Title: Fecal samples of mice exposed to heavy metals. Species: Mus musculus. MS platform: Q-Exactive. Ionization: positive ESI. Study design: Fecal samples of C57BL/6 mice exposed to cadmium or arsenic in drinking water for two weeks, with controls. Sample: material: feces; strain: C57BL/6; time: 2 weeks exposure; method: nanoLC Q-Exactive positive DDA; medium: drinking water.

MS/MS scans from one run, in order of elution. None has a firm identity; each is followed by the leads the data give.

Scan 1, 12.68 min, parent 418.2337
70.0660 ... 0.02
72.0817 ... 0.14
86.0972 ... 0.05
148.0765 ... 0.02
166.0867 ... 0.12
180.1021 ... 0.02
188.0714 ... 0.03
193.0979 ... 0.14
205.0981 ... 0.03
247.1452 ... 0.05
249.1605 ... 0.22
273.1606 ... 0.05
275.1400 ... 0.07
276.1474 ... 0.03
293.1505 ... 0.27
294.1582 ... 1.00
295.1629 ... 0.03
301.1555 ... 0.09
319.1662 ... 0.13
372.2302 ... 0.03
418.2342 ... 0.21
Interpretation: Formula candidates: C22H32N3O5+ (95% of fragment height). By mass alone: 72.0817 C4H10N+.

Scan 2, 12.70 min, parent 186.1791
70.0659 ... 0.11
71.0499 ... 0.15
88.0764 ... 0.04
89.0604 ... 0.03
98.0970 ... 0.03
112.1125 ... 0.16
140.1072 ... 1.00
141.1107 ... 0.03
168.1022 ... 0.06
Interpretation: No confident match or formula.

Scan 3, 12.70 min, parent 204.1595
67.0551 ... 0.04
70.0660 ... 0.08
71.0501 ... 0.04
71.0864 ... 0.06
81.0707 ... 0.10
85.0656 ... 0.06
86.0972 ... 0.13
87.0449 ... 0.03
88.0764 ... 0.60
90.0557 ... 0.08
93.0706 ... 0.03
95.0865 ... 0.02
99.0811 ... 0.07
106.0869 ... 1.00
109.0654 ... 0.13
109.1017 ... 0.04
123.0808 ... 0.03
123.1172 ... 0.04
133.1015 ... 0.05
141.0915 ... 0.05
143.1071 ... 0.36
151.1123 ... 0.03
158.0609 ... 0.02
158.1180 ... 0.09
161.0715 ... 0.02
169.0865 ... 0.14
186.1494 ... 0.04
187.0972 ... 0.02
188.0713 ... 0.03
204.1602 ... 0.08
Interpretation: [M+H]+ of C10H21NO3, probably N,N-bis(2-hydroxyethyl)hexanamide, CCCCCC(=O)N(CCO)CCO.
Structure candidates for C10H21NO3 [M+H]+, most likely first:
N,N-bis(2-hydroxyethyl)hexanamide, CCCCCC(=O)N(CCO)CCO 73%
none of these 27%

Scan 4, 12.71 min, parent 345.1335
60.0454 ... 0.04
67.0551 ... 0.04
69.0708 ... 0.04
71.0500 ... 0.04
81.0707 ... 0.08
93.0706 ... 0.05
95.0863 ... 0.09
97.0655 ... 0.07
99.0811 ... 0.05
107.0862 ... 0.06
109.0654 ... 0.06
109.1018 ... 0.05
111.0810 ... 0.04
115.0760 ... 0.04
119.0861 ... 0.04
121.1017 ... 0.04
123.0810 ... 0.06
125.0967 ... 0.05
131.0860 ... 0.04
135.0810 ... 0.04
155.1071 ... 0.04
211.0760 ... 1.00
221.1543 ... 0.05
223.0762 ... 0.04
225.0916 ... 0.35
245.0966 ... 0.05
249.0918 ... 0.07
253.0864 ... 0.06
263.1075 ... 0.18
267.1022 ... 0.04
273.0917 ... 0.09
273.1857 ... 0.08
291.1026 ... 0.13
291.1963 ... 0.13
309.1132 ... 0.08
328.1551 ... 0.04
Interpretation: Ion C19H21O6+, likely [M+H]+ of C19H20O6; structure open.
Structure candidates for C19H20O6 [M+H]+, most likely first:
carpinontriol B, O=C1CCc2ccc(O)c(c2)-c2cc(ccc2O)CC(O)C(O)C1O 5%
O=C1CC(O)Cc2ccc(O)c(c2)-c2cc(ccc2O)CC(O)C1O 5%
Carpinontriol A, O=C1CC(O)C(O)Cc2ccc(O)c(c2)-c2cc(ccc2O)CC1O 4%
none of these 86%

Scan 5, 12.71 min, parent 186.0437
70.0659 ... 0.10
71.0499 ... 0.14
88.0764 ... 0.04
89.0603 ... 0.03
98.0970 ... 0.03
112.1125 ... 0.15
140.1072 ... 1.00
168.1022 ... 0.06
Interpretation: By mass alone: 71.0499 C4H7O+, 70.0659 C4H8N+.

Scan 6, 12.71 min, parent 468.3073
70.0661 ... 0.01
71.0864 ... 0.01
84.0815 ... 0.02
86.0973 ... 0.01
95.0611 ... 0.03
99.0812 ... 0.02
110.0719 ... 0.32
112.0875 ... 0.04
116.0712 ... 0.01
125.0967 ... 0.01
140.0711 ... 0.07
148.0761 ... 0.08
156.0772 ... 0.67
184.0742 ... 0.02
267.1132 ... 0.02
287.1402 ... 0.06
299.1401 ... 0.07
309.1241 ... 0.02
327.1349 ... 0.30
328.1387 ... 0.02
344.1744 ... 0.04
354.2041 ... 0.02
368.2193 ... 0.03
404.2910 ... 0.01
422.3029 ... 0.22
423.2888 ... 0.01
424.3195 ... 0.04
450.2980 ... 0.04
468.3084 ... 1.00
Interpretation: Ion C24H42N3O6+, likely [M+H]+ of C24H41N3O6; structure open.

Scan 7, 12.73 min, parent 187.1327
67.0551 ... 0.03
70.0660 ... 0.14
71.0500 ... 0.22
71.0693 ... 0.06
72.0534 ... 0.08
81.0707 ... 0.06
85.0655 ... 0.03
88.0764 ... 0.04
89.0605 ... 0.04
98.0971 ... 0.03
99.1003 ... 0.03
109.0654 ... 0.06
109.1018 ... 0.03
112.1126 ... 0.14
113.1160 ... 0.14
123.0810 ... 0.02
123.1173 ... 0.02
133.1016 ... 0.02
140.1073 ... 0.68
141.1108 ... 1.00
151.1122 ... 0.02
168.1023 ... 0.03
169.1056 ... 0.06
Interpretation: By mass alone: 112.1126 C7H14N+, 81.0707 C6H9+, 71.0500 C4H7O+.

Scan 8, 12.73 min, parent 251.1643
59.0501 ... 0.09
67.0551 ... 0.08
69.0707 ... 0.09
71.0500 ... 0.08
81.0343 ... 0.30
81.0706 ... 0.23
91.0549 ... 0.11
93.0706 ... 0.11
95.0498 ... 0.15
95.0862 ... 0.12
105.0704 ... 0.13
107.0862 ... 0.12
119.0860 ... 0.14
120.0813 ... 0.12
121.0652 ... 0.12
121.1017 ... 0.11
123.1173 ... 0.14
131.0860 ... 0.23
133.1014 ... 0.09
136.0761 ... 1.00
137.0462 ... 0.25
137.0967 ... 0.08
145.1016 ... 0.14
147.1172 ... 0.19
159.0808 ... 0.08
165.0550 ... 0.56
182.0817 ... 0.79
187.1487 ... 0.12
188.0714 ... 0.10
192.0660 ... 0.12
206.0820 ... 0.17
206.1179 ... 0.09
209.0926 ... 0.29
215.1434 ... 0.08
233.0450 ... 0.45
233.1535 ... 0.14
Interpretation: Mass differences fit H2O to 233.1535, CH2O2 + H2O to 187.1487. By mass alone: 147.1172 C11H15+, 145.1016 C11H13+, 131.0860 C10H11+, 123.1173 C9H15+, 119.0860 C9H11+, 95.0498 C6H7O+, 81.0706 C6H9+, 81.0343 C5H5O+.

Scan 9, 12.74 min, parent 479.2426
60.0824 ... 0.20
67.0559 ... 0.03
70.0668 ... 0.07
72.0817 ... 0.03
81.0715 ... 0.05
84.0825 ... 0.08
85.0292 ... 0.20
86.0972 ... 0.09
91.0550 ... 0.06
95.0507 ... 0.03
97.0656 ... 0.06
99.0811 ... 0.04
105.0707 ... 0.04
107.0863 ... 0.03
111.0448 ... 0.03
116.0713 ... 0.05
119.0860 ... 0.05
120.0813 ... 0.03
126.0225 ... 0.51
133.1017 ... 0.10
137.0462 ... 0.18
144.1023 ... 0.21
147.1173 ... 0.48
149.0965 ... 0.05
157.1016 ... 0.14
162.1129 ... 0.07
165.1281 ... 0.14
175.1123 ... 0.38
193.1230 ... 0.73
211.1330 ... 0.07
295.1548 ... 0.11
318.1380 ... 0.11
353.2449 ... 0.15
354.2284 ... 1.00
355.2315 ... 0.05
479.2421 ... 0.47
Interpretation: Formula candidates: C21H39N2O8S+ (82% of fragment height). By mass alone: 165.1281 C11H17O+, 157.1016 C12H13+, 147.1173 C11H15+, 137.0462 C5H5N4O+, 133.1017 C10H13+, 91.0550 C7H7+, 86.0972 C5H12N+, 85.0292 C4H5O2+. Often a marker: 85.0292 (the acylcarnitine marker); isomers are possible.

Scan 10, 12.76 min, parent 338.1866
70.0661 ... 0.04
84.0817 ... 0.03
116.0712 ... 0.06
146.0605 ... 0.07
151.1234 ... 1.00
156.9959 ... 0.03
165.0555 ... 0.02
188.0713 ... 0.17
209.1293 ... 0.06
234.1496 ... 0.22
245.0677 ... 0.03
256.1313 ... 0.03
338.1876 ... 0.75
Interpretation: Formula candidates: C20H24N3O2+ (78% of fragment height). The first would be C20H23N3O2 as [M+H]+. By mass alone: 151.1234 C9H15N2+, 116.0712 C5H10NO2+.

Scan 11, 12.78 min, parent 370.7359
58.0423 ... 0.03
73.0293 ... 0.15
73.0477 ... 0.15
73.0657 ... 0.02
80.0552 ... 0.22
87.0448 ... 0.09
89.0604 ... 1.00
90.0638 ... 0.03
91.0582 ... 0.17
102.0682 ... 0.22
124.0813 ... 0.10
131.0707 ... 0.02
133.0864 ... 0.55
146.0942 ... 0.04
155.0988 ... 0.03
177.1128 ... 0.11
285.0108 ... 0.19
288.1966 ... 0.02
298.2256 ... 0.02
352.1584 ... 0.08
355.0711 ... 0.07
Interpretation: By mass alone: 133.0864 C6H13O3+, 89.0604 C4H9O2+, 87.0448 C4H7O2+, 73.0293 C3H5O2+. Often a marker: 133.0864 (polyethylene glycol unit), 89.0604 (polyethylene glycol unit); isomers are possible.

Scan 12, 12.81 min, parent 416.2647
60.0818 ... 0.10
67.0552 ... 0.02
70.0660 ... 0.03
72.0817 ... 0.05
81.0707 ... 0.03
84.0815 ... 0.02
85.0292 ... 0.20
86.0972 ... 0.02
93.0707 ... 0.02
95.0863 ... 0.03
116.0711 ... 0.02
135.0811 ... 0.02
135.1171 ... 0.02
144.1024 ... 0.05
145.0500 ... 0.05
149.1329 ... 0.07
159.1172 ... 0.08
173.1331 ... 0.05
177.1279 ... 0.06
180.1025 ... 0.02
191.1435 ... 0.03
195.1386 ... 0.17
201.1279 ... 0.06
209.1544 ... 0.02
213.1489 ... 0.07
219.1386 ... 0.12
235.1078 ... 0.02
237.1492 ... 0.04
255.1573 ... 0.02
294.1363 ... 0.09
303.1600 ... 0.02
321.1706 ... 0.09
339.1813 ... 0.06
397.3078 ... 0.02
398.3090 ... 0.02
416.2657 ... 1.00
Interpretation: Ion C21H38NO7+, likely [M+H]+ of C21H37NO7; structure open.

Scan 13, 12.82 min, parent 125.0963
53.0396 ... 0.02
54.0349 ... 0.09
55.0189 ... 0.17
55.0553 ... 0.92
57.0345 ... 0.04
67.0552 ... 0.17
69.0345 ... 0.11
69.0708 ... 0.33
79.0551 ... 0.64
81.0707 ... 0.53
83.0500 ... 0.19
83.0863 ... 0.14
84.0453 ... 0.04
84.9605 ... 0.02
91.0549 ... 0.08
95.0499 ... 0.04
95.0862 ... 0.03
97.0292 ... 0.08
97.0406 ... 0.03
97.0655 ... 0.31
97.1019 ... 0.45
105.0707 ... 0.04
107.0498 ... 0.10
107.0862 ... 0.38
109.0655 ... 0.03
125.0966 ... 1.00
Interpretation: Ion C8H13O+, likely [M+H]+ of C8H12O; structure open.

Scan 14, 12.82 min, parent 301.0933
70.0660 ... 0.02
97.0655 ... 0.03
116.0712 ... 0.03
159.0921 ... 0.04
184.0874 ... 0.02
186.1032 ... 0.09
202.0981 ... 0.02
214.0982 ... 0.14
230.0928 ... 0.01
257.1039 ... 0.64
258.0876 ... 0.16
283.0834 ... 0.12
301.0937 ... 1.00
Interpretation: Tentatively 2-(7,8-dimethyl-2,4-dioxobenzo[g]pteridin-10-yl)acetic acid, Cc1cc2nc3c(=O)[nH]c(=O)nc-3n(CC(=O)O)c2cc1C or a related isomer (C14H12N4O4, [M+H]+).
Structure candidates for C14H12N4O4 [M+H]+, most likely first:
2-(7,8-dimethyl-2,4-dioxobenzo[g]pteridin-10-yl)acetic acid, Cc1cc2nc3c(=O)[nH]c(=O)nc-3n(CC(=O)O)c2cc1C 33%
none of these 67%

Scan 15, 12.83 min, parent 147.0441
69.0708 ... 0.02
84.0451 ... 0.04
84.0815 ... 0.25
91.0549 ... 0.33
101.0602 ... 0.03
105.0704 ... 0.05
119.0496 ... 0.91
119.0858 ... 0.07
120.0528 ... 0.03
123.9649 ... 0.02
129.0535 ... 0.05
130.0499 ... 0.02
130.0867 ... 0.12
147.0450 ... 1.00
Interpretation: Mass differences fit CO to 119.0496. By mass alone: 91.0549 C7H7+, 84.0815 C5H10N+. Often a marker: 91.0549 (benzyl or tropylium), 84.0815 (lysine or pipecolate immonium); isomers are possible.

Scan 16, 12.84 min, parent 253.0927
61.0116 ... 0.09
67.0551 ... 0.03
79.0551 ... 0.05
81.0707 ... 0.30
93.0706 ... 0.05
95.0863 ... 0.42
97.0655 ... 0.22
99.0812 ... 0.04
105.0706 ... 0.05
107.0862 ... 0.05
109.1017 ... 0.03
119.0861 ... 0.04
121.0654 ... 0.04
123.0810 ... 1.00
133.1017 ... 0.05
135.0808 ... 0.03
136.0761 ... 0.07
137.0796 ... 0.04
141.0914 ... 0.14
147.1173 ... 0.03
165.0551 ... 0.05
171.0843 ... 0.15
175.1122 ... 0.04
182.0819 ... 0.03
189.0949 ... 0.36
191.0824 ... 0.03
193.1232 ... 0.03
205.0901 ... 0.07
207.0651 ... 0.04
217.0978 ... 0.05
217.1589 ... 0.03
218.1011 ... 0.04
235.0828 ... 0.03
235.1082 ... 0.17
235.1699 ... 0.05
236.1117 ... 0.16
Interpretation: Formula candidates: C10H21O3S2+ (77% of fragment height).
